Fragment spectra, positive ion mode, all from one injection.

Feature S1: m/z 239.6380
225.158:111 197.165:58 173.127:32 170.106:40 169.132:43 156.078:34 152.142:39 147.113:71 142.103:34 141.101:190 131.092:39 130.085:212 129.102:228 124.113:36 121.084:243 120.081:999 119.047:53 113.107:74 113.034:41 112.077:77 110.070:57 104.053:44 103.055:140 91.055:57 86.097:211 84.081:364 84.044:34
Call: No formula scored well. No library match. Elutes at 43 s.

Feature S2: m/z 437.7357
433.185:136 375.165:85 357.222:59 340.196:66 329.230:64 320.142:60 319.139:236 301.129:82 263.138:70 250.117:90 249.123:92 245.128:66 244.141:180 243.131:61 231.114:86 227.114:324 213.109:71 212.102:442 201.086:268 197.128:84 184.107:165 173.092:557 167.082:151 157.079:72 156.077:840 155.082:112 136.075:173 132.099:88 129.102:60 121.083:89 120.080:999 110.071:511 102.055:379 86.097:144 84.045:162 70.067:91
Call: Small ions: 173.092 C7H13N2O3+, 110.071 C5H8N3+, 102.055 C4H8NO2+, 86.097 C5H12N+. Often a marker: 110.071 (histidine immonium); isomers are possible. No formula scored well. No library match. Elutes at 169 s.

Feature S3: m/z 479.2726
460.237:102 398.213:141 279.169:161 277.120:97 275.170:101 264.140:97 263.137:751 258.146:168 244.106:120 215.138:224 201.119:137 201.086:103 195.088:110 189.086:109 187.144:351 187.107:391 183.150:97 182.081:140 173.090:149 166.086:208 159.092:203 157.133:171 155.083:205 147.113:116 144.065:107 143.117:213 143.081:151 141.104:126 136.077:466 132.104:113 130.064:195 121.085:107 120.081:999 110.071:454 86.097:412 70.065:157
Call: Small ions: 159.092 C10H11N2+, 147.113 C6H15N2O2+, 144.065 C6H10NO3+, 143.081 C6H11N2O2+, 130.064 C9H8N+, 86.097 C5H12N+, 70.065 C4H8N+. Often a marker: 159.092 (tryptophan immonium), 130.064 (indole methylene), 86.097 (leucine or isoleucine immonium); isomers are possible. No formula scored well. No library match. Elutes at 201 s.

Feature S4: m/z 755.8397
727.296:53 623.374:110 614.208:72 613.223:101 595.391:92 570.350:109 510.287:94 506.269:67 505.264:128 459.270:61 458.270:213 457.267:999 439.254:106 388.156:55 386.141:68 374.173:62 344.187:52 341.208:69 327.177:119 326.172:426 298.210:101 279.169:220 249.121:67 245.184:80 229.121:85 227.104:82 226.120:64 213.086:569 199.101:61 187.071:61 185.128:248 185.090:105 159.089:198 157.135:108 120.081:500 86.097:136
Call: Small ions: 86.097 C5H12N+. No formula scored well. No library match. Elutes at 258 s.

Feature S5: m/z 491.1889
491.189:345[C23H32NaO10+ (precursor)] 454.278:62 436.278:45 316.199:73 316.162:204 315.195:129[C20H27O3+] 315.157:999[C17H24NaO4+] 271.204:45 269.186:53[C17H26NaO+] 213.125:46[C13H18NaO+] 199.020:63 147.080:188[C10H11O+]
Call: Tentative composition C23H32NaO10+. Elutes at 263 s.

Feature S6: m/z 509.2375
334.206:36 333.206:48[C20H29O4+] 291.085:40[C15H15O6+] 247.097:62[C14H15O4+] 218.090:38 217.085:112[C13H13O3+] 205.123:71 192.111:48 191.106:310[C12H15O2+] 177.089:46 176.080:59 175.074:101[C11H11O2+] 165.091:75[C10H13O2+] 152.078:91 151.075:999[C9H11O2+] 141.019:36
Call: Tentative composition C26H37O10+. Elutes at 296 s.

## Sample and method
Sample origin: Mus musculus
Instrument: impact
Preparation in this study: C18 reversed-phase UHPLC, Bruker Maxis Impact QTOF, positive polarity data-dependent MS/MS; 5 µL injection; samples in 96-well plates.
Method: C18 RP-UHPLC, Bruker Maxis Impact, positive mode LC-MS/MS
Keywords: GNPS, Metabolomics, mus musculus
